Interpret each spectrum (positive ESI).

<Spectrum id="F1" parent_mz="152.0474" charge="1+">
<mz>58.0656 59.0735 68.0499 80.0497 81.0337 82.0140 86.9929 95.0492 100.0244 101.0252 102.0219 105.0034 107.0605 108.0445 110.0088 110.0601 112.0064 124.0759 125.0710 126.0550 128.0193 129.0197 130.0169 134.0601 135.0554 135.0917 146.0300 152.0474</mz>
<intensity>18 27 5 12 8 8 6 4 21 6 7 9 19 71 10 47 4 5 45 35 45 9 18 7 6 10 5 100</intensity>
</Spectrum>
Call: Tentative composition C6H11KNO+. This ion alone may not settle the call. RT 41 s.

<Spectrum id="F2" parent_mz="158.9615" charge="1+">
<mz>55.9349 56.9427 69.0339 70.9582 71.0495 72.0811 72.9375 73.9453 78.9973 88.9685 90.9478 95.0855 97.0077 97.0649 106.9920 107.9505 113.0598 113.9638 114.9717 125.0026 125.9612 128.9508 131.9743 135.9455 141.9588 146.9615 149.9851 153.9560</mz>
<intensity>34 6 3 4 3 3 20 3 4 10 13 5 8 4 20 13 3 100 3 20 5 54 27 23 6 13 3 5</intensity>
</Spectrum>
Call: Likely inorganic or metal-containing ion. (p = 0.80). RT 40 s.

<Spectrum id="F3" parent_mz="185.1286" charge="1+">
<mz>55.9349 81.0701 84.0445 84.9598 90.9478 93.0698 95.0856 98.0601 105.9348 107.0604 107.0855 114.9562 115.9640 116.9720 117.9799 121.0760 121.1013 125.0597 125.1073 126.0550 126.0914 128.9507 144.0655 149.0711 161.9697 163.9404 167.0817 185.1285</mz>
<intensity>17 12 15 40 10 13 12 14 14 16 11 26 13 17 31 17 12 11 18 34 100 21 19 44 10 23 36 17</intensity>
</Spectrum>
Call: Likely formula C9H16N2O2 ([M+H]+, ion C9H17N2O2+). RT 41 s.

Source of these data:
Sample origin: Homo sapiens
Acquired on: Q Exactive
Study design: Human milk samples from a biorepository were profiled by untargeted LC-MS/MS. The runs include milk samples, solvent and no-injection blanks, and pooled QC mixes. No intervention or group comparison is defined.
Material: human milk
MassIVE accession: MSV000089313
